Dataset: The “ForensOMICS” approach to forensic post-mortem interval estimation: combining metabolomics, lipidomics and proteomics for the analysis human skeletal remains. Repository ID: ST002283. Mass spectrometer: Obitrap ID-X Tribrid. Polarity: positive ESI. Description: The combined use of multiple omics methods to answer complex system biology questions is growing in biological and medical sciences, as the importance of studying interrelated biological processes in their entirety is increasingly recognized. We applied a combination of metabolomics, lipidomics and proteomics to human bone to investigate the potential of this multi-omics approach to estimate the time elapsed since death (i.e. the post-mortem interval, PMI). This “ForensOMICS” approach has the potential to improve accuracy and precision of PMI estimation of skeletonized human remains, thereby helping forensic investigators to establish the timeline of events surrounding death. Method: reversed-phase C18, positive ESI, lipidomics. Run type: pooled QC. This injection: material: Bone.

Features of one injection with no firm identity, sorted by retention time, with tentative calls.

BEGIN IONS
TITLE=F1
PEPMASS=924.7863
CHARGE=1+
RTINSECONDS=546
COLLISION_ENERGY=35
577.5201 100 C37H69O4+
507.4055 67 C31H55O5+
533.4212 54
615.4996 52
589.4836 51
467.3741 32 C28H51O5+
493.3899 29 C30H53O5+
277.2162 29 C18H29O2+
747.6155 25
95.0853 17 C7H11+
607.4941 17 C37H67O6+
491.3745 17 C30H51O5+
633.5087 15
109.1010 14 C8H13+
135.1166 11 C10H15+
871.7399 10 C55H99O7+ (loss of 2 H2O + NH3)
339.2906 9 C21H39O3+
151.1116 8 C10H15O+
121.1010 7 C9H13+
295.2272 7 C18H31O3+
313.2738 7 C19H37O3+
107.0854 7 C8H11+
149.1325 7 C11H17+
97.1010 6 C7H13+
163.1118 6 C11H15O+
259.2061 5 C18H27O+
133.1010 5
147.1165 5 C11H15+
END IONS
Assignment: Ion formula probably C55H106NO9+.

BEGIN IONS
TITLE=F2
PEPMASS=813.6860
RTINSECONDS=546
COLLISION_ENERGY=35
184.0737 100 C5H15NO4P+
124.9999 5 C2H6O4P+
813.6914 3 C47H94N2O6P+ (precursor)
END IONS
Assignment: Likely the lipid SM 42:2;O2 (C47H93N2O6P, [M+H]+).

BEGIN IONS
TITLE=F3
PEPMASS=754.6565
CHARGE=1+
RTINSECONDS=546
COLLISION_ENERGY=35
577.5205 100 C37H69O4+
481.3904 49 C29H53O5+
455.3748 48 C27H51O5+
313.2744 40 C19H37O3+
719.6202 31 C45H83O6+ (loss of H2O + NH3)
339.2906 31 C21H39O3+
97.1012 9 C7H13+
125.0963 8 C8H13O+
95.0857 7 C7H11+
109.1014 5 C8H13+
265.2535 4
239.2373 3
123.1170 3
618.5168 3
199.1335 3
407.3527 3
END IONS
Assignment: Ion formula probably C45H88NO7+.

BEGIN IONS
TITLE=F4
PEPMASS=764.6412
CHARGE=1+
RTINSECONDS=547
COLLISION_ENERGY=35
491.3744 100 C30H51O5+
465.3589 75 C28H49O5+
575.5046 71 C37H67O4+
467.3745 49 C28H51O5+
493.3906 47 C30H53O5+
603.5358 46 C39H71O4+
109.1013 22 C8H13+
95.0856 19 C7H11+
135.1170 9 C10H15+
479.3752 7 C29H51O5+
121.1013 7 C9H13+
339.2895 7 C21H39O3+
577.5195 6 C37H69O4+
173.1176 6 C9H17O3+
93.0700 6 C7H9+
107.0855 5 C8H11+
523.4707 5 C33H63O4+
549.4897 5 C35H65O4+
313.2747 5 C19H37O3+
508.4059 4
97.1012 4 C7H13+
554.3776 4
519.4066 4
588.7926 4
276.9712 4
715.6349 4
149.1325 4
442.1770 4
END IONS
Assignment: Likely formula C46H82O7 ([M+NH4]+, ion C46H86NO7+).

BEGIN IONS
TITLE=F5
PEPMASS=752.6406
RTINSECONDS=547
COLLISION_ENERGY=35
453.3591 100 C27H49O5+
563.5046 83 C36H67O4+
479.3746 82 C29H51O5+
493.3900 61 C30H53O5+
109.1013 39 C8H13+
467.3749 36 C28H51O5+
577.5211 31 C37H69O4+
481.3907 28 C29H53O5+
95.0856 28 C7H11+
549.4893 21 C35H65O4+
465.3594 17 C28H49O5+
227.2010 16 C14H27O2+
439.3804 12
121.1013 10 C9H13+
507.4043 8 C31H55O5+
339.2905 8 C21H39O3+
123.1169 8 C9H15+
605.5452 8
93.0701 7 C7H9+
97.1013 7 C7H13+
603.5379 7
135.1173 7 C10H15+
89.0598 6
173.1176 6 C9H17O3+
388.2103 6
85.1012 6 C6H13+
168.1491 6
242.9675 6
END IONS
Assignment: Ion formula probably C45H86NO7+.

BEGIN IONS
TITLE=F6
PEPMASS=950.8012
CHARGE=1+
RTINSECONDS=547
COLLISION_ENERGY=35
533.4214 100 C33H57O5+
603.5361 83 C39H71O4+
615.4995 79
493.3905 32 C30H53O5+
277.2168 29 C18H29O2+
95.0855 24 C7H11+
633.5105 20 C39H69O6+
881.7568 18
109.1012 16 C8H13+
121.1013 16 C9H13+
773.6304 16
491.3754 15
135.1170 14 C10H15+
339.2910 13 C21H39O3+
107.0855 11 C8H11+
149.1327 10 C11H17+
897.7566 10 C57H101O7+ (loss of 2 H2O + NH3)
265.2534 9 C18H33O+
105.0699 8 C8H9+
879.7390 8
147.1169 8 C11H15+
575.5060 8 C37H67O4+
601.5199 7 C39H69O4+
591.4995 7 C37H67O5+
275.2017 7 C18H27O2+
613.4819 6
295.2264 6 C18H31O3+
179.1432 6 C12H19O+
END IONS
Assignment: Ion formula probably C57H108NO9+.

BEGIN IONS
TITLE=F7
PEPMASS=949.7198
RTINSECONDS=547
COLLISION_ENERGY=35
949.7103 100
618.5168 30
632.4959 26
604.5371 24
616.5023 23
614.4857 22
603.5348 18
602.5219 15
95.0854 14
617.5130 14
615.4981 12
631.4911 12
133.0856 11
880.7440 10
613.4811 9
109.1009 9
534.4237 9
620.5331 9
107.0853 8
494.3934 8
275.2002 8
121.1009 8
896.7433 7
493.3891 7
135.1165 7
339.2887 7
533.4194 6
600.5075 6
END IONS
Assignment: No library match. Formula: undetermined. By mass alone: 135.1165 C10H15+, 121.1009 C9H13+, 109.1009 C8H13+, 107.0853 C8H11+, 95.0854 C7H11+. The spectrum may be mixed.

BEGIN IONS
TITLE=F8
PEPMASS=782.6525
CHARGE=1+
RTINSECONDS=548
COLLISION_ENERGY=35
227.1283 100 C12H19O4+
483.3696 100 C28H51O6+
509.3851 100 C30H53O6+
577.5204 82 C37H69O4+
747.6150 52 C46H83O7+ (loss of H2O + NH3)
491.3750 33
189.1125 22 C9H17O4+
125.0963 19 C8H13O+
97.1012 13 C7H13+
95.0856 6 C7H11+
339.2911 6
265.2531 5 C18H33O+
109.1013 5 C8H13+
107.0856 5 C8H11+
417.3384 4
313.2744 4 C19H37O3+
153.0914 3
121.1014 3
135.1169 3
END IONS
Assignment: Ion formula probably C46H88NO8+.

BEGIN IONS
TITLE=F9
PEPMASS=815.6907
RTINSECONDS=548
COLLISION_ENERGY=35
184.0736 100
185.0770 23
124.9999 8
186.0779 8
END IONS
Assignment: Likely the lipid SM 42:2;O2 (C47H93N2O6P, [M+H]+). The selected precursor is its M+2 isotope peak.

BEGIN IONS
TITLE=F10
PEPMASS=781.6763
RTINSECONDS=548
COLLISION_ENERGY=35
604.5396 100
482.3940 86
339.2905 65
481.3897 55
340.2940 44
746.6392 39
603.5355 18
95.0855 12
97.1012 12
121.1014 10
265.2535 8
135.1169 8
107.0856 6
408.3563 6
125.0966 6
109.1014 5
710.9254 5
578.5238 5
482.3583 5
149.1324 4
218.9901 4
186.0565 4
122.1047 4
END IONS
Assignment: Ion formula C47H90NO7+; adduct and structure open. The selected precursor is its M+1 isotope peak.

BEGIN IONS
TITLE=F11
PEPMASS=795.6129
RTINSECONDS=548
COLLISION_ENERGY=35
795.6144 100 C48H84NaO7+ (precursor)
496.3739 58
760.6205 41
213.1127 40 C11H17O4+
495.3707 39
604.5406 28
578.5247 11
478.3635 11
214.1161 11
522.3892 11
95.0855 9 C7H11+
603.5375 8 C39H71O4+
175.0968 8 C8H15O4+
239.1284 7 C13H19O4+
521.3867 7
157.0862 7 C8H13O3+
477.3599 5
121.1013 5 C9H13+
109.1012 5 C8H13+
265.2530 4 C18H33O+
577.5229 4
111.0804 4 C7H11O+
513.3566 3
97.1012 3 C7H13+
524.4051 3
135.1168 3 C10H15+
504.3805 3
137.0960 3 C9H13O+
END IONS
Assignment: Ion formula probably C48H84NaO7+. The spectrum may be mixed.

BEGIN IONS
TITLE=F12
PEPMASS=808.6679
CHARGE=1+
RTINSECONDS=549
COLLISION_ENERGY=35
509.3853 100 C30H53O6+
227.1284 41 C12H19O4+
603.5361 37 C39H71O4+
773.6306 26 C48H85O7+ (loss of H2O + NH3)
491.3750 14 C30H51O5+
189.1127 8 C9H17O4+
125.0963 7 C8H13O+
97.1013 6 C7H13+
265.2531 4
95.0857 4
535.4011 3
339.2905 3
END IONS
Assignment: Ion formula probably C48H90NO8+.

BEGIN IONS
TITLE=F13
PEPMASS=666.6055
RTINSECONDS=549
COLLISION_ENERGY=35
89.0597 100
133.0860 59
87.0441 29 C4H7O2+
177.1123 21
90.0632 10
102.0676 9
221.1389 9
85.1012 9 C6H13+
117.0907 9 C6H13O2+
382.0845 7
131.0706 7 C6H11O3+
184.8073 6
177.7950 6
81.0702 6 C6H9+
END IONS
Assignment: Likely formula C41H76O5 ([M+NH4]+, ion C41H80NO5+). Likely class: Glycerolipids. This scan alone may not settle the call. The spectrum may be mixed.

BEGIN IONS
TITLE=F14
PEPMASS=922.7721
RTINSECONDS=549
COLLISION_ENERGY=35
577.5202 100 C37H69O4+
631.4940 61
591.4995 55 C37H67O5+
575.5038 52 C37H67O4+
95.0855 42 C7H11+
605.4784 40 C37H65O6+
615.4990 37
467.3749 33 C28H51O5+
293.2115 29 C18H29O3+
275.2010 27 C18H27O2+
109.1012 24 C8H13+
493.3900 20 C30H53O5+
121.1013 19 C9H13+
613.4833 16
339.2900 15 C21H39O3+
313.2750 15 C19H37O3+
505.3902 13 C31H53O5+
853.7289 13
211.1332 13 C12H19O3+
123.1168 12 C9H15+
147.1173 12 C11H15+
279.2330 12 C18H31O2+
587.4677 12
523.4005 12 C31H55O6+
119.0857 12 C9H11+
491.3744 12 C30H51O5+
107.0855 11 C8H11+
149.1326 11 C11H17+
END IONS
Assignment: Ion formula probably C55H104NO9+.

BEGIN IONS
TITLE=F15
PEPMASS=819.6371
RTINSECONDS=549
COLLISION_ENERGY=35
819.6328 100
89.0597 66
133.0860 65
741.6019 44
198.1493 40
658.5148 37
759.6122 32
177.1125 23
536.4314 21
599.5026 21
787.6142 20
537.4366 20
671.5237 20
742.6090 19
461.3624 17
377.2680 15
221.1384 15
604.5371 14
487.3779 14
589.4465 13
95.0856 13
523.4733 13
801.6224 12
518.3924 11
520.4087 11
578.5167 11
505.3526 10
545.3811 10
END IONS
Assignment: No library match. Formula: undetermined. By mass alone: 95.0856 C7H11+, 89.0597 C4H9O2+. Commonly read as 89.0597 (polyethylene glycol unit), though other structures fit. The spectrum may be mixed.

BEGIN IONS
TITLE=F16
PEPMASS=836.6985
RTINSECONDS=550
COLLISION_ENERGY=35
133.0861 100
89.0597 95
537.4147 62 C32H57O6+
177.1124 48
339.2903 35 C21H39O3+
603.5353 31 C39H71O4+
777.5977 29
653.6063 23 C41H81O5+
117.0911 22 C6H13O2+
221.1389 20
95.0855 19 C7H11+
507.4426 16 C32H59O4+
519.4056 15 C32H55O5+
134.0892 15
801.6583 15 C50H89O7+ (loss of H2O + NH3)
135.1167 14 C10H15+
605.5439 12
97.1013 12 C7H13+
121.1012 10 C9H13+
109.1012 10 C8H13+
265.1644 9 C12H25O6+
227.1285 8 C12H19O4+
161.1174 8 C8H17O3+
249.9468 8
90.0632 8
111.1169 8 C8H15+
178.1156 8
199.1250 8
END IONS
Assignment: Ion formula probably C50H94NO8+. The spectrum may be mixed.

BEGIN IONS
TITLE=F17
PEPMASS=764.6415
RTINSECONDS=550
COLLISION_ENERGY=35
465.3582 100 C28H49O5+
603.5358 65 C39H71O4+
491.3742 35 C30H51O5+
575.5038 12 C37H67O4+
493.3901 10 C30H53O5+
339.2899 10 C21H39O3+
109.1009 9 C8H13+
577.5196 9 C37H69O4+
467.3741 9 C28H51O5+
95.0853 9 C7H11+
265.2527 8 C18H33O+
135.1166 5 C10H15+
121.1009 5 C9H13+
97.1009 4
313.2736 4
107.0853 3
END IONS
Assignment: Ion formula probably C46H86NO7+.

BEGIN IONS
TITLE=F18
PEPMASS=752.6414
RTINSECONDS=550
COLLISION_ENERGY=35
453.3584 100 C27H49O5+
563.5039 83 C36H67O4+
479.3740 81 C29H51O5+
493.3898 78 C30H53O5+
467.3740 41 C28H51O5+
109.1011 35 C8H13+
577.5198 30 C37H69O4+
95.0855 26 C7H11+
481.3899 13 C29H53O5+
465.3582 11 C28H49O5+
439.3799 9 C27H51O4+
549.4865 8 C35H65O4+
173.1173 8 C9H17O3+
265.2524 8 C18H33O+
507.4058 7 C31H55O5+
605.5435 7
227.2000 7 C14H27O2+
121.1010 6 C9H13+
135.1168 6 C10H15+
451.3421 6 C27H47O5+
452.3471 5
97.1013 5 C7H13+
93.0699 5 C7H9+
123.1169 5 C9H15+
155.1068 5 C9H15O2+
467.4096 5 C29H55O4+
752.6508 4
313.2747 4
END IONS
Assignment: Ion formula probably C45H86NO7+.

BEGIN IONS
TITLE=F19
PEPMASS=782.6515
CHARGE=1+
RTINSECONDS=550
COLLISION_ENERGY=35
509.3850 100 C30H53O6+
227.1283 96 C12H19O4+
577.5201 58 C37H69O4+
747.6152 56 C46H83O7+ (loss of H2O + NH3)
483.3695 50 C28H51O6+
491.3746 36
189.1125 27 C9H17O4+
125.0963 22 C8H13O+
97.1013 17 C7H13+
95.0856 9 C7H11+
109.1013 7 C8H13+
107.0856 7 C8H11+
417.3379 4 C27H45O3+
121.1014 4 C9H13+
171.1018 4 C9H15O3+
265.2529 4 C18H33O+
153.0912 4
135.1169 4
339.2904 3
399.3264 3
435.3481 3
93.0700 3
END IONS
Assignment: Ion formula probably C46H88NO8+.
